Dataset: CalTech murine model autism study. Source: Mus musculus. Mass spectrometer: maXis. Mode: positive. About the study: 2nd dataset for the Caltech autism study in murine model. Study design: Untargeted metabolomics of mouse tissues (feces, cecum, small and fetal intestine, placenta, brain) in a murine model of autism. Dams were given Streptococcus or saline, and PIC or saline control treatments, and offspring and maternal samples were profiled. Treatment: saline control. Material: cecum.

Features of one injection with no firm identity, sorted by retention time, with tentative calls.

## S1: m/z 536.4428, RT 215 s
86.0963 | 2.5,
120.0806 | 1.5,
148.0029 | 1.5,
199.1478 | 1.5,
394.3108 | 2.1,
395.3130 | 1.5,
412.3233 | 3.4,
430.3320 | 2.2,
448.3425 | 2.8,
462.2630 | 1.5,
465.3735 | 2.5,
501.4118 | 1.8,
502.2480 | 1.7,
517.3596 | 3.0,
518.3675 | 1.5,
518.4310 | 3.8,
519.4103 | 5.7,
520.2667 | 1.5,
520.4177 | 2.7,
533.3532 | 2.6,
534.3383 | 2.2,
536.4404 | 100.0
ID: Tentative composition C31H58N3O4+. This scan alone may not settle the call.

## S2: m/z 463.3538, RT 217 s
120.0837 | 1.9,
121.0990 | 1.9,
209.1307 | 2.0,
213.1664 | 2.0,
250.1743 | 1.9,
257.1953 | 1.9,
293.2249 | 1.9,
311.2365 | 1.9,
353.2463 | 2.3 "C24H33O2+ loss of C3H14N2O2",
410.3046 | 10.4 "C27H40NO2+ loss of 2 H2O + NH3",
411.3081 | 3.8,
427.2848 | 2.2,
427.3346 | 5.4,
428.3187 | 13.1,
429.3175 | 8.4,
445.3453 | 11.3,
446.3275 | 45.8 "C27H44NO4+ loss of NH3",
447.3327 | 14.4,
448.3355 | 3.2,
461.1848 | 1.8,
461.2601 | 2.6,
463.3540 | 100.0 "precursor"
ID: Ion formula C27H47N2O4+; adduct and structure open. This scan alone may not settle the call. Estimated probability 0.93.

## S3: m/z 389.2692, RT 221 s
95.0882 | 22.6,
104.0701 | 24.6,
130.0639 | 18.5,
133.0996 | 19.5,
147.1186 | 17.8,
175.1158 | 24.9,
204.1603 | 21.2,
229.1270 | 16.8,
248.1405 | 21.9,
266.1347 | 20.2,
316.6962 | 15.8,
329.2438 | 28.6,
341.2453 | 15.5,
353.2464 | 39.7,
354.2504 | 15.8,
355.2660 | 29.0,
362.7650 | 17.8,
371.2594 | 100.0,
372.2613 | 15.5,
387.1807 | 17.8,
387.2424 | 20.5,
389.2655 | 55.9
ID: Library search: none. Formula: undetermined. Precursor loses H2O to 371.2594. Fragments with one fitting formula: 104.0701 C4H10NO2+.

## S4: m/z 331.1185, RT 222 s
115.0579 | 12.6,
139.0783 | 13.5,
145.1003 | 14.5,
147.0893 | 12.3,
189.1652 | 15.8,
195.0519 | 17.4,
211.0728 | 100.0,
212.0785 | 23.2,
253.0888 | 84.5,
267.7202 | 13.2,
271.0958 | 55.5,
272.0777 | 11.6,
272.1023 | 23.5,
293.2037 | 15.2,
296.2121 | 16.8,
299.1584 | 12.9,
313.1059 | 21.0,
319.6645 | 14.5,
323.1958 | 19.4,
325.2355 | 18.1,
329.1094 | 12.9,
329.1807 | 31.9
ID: Ion formula C18H19O6+; adduct and structure open. This scan alone may not settle the call. Some main peaks are unassigned, so the spectrum may be mixed.

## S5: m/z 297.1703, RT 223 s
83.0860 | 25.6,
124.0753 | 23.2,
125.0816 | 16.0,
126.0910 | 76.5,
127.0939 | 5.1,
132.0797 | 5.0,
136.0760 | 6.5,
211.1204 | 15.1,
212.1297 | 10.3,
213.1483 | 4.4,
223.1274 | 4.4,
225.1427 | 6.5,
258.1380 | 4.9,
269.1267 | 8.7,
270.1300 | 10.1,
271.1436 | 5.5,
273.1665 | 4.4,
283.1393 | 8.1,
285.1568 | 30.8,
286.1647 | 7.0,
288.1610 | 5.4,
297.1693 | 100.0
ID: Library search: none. Formula: undetermined. Fragments with one fitting formula: 136.0760 C8H10NO+, 126.0910 C7H12NO+, 125.0816 C5H9N4+, 124.0753 C7H10NO+, 83.0860 C6H11+.

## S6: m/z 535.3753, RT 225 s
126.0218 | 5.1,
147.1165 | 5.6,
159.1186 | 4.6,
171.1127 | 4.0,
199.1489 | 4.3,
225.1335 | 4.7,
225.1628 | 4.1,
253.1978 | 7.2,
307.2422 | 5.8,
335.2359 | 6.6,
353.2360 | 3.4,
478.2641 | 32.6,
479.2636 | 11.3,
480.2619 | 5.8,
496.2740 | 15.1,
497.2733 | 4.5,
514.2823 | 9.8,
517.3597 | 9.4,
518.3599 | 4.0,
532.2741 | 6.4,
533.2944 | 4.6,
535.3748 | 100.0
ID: Tentative composition C30H51N2O6+. This scan alone may not settle the call.

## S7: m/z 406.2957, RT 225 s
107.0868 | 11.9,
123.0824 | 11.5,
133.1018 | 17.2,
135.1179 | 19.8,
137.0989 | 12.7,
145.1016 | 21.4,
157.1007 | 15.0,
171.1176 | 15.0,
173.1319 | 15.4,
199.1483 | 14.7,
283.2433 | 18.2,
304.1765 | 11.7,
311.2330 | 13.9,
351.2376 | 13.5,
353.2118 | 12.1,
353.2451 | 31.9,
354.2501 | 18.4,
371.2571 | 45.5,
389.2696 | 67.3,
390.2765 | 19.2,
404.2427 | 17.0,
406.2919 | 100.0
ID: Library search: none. Formula: undetermined. Precursor loses NH3 to 389.2696. Fragments with one fitting formula: 173.1319 C13H17+, 157.1007 C12H13+, 145.1016 C11H13+.

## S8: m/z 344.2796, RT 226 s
82.0671 | 13.1,
93.0706 | 4.6 "C7H9+",
97.1011 | 5.3 "C7H13+",
108.0817 | 4.3 "C7H10N+",
109.1006 | 9.0 "C8H13+",
112.0782 | 4.7,
121.0996 | 5.8,
124.0722 | 3.8,
127.1132 | 5.5,
131.0832 | 4.1,
135.1153 | 4.7,
145.1011 | 5.6 "C11H13+ loss of C8H25NO4",
171.1238 | 5.4,
181.1638 | 10.0,
278.2518 | 7.0,
290.2470 | 16.7 "C19H32NO+ loss of 3 H2O",
308.2587 | 100.0 "C19H34NO2+ loss of 2 H2O",
309.2561 | 15.8,
326.2701 | 30.9 "C19H36NO3+ loss of H2O",
327.2335 | 5.6,
327.2669 | 7.3,
344.2781 | 11.9 "precursor"
ID: Ion formula C19H38NO4+; adduct and structure open. This scan alone may not settle the call. Estimated probability 0.96.

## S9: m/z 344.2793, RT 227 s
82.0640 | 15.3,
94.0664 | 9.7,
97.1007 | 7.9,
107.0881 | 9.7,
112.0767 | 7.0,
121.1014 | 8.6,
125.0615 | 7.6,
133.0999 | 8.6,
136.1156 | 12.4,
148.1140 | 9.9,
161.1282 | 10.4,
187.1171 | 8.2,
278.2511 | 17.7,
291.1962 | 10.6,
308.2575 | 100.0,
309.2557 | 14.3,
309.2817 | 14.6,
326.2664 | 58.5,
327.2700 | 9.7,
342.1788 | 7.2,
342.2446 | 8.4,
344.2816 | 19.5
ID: Ion formula C19H38NO4+; adduct and structure open.

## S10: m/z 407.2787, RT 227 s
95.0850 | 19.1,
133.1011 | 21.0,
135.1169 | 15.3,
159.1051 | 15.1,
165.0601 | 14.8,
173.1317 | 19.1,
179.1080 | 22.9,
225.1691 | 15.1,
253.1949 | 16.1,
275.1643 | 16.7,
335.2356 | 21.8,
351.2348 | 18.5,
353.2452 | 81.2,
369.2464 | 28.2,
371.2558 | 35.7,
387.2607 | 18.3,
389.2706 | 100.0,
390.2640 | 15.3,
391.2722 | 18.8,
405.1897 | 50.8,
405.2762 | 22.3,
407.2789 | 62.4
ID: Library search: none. Formula: undetermined. Fragments with one fitting formula: 135.1169 C10H15+, 133.1011 C10H13+, 95.0850 C7H11+.

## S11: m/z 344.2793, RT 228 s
82.0650 | 15.8 "C5H8N+",
83.0855 | 7.3 "C6H11+",
112.0755 | 6.3 "C6H10NO+",
119.0846 | 7.3 "C9H11+",
121.0662 | 5.2,
127.1108 | 11.5 "C8H15O+",
133.1026 | 7.5,
135.1166 | 7.3 "C10H15+",
273.2152 | 5.5,
278.2504 | 5.0,
279.2479 | 5.8,
290.2472 | 14.6 "C19H32NO+ loss of 3 H2O",
291.2378 | 7.0,
307.1878 | 5.0,
308.2207 | 9.1,
308.2589 | 100.0 "C19H34NO2+ loss of 2 H2O",
309.2616 | 20.1,
310.2627 | 6.2,
326.2712 | 52.6,
327.2705 | 16.6,
334.1663 | 6.1,
344.2788 | 9.4 "precursor"
ID: Ion formula C19H38NO4+; adduct and structure open. This scan alone may not settle the call. Estimated probability 0.96.

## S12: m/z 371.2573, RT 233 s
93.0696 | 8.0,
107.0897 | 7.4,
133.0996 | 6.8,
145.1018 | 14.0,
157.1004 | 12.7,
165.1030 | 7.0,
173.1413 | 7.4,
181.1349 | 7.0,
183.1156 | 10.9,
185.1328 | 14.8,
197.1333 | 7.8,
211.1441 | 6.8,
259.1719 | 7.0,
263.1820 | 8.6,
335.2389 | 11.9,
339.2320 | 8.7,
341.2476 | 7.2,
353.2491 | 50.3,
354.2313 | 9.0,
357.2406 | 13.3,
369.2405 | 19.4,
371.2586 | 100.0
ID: Ion formula C24H35O3+; adduct and structure open.

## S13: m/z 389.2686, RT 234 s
95.0860 | 11.7 "C7H11+",
131.0865 | 7.8,
145.1033 | 9.7,
157.1021 | 12.7 "C12H13+",
171.1157 | 6.8,
185.1309 | 9.9,
197.1311 | 6.6,
225.1658 | 5.8,
243.1752 | 5.6 "C17H23O+ loss of C7H14O3",
245.1535 | 6.3 "C16H21O2+ loss of C8H16O2",
261.1625 | 5.6,
271.1681 | 6.9,
335.2309 | 10.2,
341.2489 | 12.3,
353.2490 | 58.3,
354.2481 | 10.1,
369.2438 | 6.4,
370.2311 | 6.8,
371.2590 | 100.0 "C24H35O3+ loss of H2O",
372.2610 | 8.9,
387.2490 | 10.4,
389.2690 | 43.0 "precursor"
ID: Ion formula C24H37O4+; adduct and structure open. This scan alone may not settle the call. Estimated probability 0.97.
Candidates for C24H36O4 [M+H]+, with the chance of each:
0.09 3,12-Diketocholanic acid, CC(CCC(=O)O)C1CCC2C3CCC4CC(=O)CCC4(C)C3CC(=O)C12C
0.04 3beta-Hydroxy-11-oxo-5beta-chol-8-en-24-oic Acid, CC(CCC(=O)O)C1CCC2C3=C(C(=O)CC21C)C1(C)CCC(O)CC1CC3
0.03 3alpha-Hydroxy-15-oxo-5beta-chol-8-en-24-oic Acid, CC(CCC(=O)O)C1CC(=O)C2C3=C(CCC21C)C1(C)CCC(O)CC1CC3
0.03 3,11-Dioxo-5beta-cholan-24-oic Acid, CC(CCC(=O)O)C1CCC2C3CCC4CC(=O)CCC4(C)C3C(=O)CC12C
0.81 something else

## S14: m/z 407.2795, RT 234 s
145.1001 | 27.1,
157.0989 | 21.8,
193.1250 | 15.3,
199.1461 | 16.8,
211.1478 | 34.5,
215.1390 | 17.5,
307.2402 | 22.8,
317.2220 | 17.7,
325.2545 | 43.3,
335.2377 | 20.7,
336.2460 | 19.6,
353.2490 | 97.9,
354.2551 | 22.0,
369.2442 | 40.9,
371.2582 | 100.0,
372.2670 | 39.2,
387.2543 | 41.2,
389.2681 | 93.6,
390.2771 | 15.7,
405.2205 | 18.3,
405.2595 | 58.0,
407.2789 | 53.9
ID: C24H39O5+; most likely C24H38O5 as [M+H]+. No structure assigned.

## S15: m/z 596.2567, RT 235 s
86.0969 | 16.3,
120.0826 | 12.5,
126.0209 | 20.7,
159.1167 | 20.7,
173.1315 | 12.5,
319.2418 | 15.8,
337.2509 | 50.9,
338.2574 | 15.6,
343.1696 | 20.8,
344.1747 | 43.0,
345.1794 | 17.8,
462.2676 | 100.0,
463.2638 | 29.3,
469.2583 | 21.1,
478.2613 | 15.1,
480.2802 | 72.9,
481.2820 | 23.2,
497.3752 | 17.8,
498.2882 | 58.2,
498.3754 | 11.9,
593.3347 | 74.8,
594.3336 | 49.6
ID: Tentative composition C26H46NO10S2+. This scan alone may not settle the call.

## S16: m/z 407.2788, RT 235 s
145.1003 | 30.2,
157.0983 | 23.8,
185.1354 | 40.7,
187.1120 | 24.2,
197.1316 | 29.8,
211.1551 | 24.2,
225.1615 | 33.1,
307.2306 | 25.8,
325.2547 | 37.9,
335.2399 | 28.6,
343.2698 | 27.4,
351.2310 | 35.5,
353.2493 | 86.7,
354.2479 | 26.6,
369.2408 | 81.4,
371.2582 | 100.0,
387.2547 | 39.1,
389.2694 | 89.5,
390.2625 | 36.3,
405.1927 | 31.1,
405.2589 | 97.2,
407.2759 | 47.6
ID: Ion formula C24H39O5+; adduct and structure open.

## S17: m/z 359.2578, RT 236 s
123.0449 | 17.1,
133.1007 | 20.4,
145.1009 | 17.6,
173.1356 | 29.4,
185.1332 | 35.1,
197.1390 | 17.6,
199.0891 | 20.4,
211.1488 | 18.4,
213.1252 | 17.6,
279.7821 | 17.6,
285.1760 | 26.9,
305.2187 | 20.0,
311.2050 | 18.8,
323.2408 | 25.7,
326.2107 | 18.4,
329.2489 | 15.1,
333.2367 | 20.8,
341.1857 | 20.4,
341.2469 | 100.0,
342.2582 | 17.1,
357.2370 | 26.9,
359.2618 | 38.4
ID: Ion formula C23H35O3+; adduct and structure open. Some main peaks are unassigned, so the spectrum may be mixed.

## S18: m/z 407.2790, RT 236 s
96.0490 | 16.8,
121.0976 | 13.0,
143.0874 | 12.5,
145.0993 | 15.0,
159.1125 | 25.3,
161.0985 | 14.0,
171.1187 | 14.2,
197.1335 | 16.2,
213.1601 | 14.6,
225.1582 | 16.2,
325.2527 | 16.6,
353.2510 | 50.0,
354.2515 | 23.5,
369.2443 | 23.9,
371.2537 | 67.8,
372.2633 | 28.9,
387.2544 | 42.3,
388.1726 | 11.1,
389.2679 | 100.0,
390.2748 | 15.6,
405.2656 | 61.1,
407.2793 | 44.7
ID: C24H39O5+; most likely C24H38O5 as [M+H]+. No structure assigned.

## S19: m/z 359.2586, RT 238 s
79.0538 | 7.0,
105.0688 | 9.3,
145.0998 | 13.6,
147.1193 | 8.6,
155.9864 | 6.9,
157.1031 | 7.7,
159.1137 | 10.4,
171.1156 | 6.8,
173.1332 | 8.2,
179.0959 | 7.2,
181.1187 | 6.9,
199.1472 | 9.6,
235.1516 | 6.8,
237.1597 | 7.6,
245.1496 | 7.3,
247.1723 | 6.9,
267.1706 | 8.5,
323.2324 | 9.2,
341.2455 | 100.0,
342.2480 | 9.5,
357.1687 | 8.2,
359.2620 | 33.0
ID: Tentative composition C23H35O3+.

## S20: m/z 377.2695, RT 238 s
86.0979 | 6.3,
131.0909 | 7.3,
143.0876 | 6.1,
147.1150 | 10.8,
159.1172 | 11.2 "C12H15+",
171.1164 | 9.2 "C13H15+",
180.0996 | 12.3,
183.1223 | 6.3,
197.1336 | 7.5,
231.1308 | 8.1,
235.1677 | 6.5,
279.2105 | 7.4 "C21H27+ loss of C2H10O4",
285.1896 | 8.5,
323.2330 | 6.3,
334.1708 | 7.7,
339.2484 | 7.3,
341.2468 | 100.0 "C23H33O2+ loss of 2 H2O",
342.2529 | 30.6,
357.2497 | 9.8,
359.2590 | 94.7 "C23H35O3+ loss of H2O",
360.2584 | 7.5,
375.2546 | 16.2
ID: Tentative composition C23H37O4+. Estimated probability 0.64.

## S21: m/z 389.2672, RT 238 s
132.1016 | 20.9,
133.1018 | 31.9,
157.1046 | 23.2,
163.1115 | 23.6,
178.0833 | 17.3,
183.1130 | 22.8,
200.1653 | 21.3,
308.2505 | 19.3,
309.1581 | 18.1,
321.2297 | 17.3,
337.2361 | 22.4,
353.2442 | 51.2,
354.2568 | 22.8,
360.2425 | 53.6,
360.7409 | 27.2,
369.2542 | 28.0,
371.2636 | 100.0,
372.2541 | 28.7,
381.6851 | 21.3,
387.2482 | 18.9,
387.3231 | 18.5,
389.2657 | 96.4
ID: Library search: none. Formula: undetermined. Fragments with one fitting formula: 163.1115 C11H15O+, 132.1016 C6H14NO2+.

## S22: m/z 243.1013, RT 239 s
105.0699 | 5.7 "C8H9+ loss of C7H6O3",
107.0239 | 6.3,
107.0495 | 31.2 "C7H7O+ loss of C8H8O2",
122.0702 | 5.5,
123.0447 | 79.4 "C7H7O2+ loss of C8H8O",
124.0473 | 8.2,
133.0279 | 5.0 "C8H5O2+ loss of C7H10O",
133.0638 | 100.0 "C9H9O+ loss of C6H6O2",
134.0717 | 4.5,
137.0663 | 5.0,
149.0562 | 15.6,
155.0570 | 5.8,
164.0128 | 4.8,
181.1176 | 4.5,
189.0569 | 4.8,
195.1046 | 5.8,
197.1319 | 4.6,
206.9298 | 5.8,
216.0528 | 4.3,
228.0900 | 4.6,
235.1382 | 6.7,
243.1007 | 65.6 "precursor"
ID: C15H15O3+; most likely C15H14O3 as [M+H]+. No structure assigned. This scan alone may not settle the call. Estimated probability 0.81.
Candidates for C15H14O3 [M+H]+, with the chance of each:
0.31 Equol, Oc1ccc(C2COc3cc(O)ccc3C2)cc1
0.04 3-(3-hydroxyphenyl)-3,4-dihydro-2H-1-benzopyran-7-ol, Oc1cccc(C2COc3cc(O)ccc3C2)c1
0.65 something else
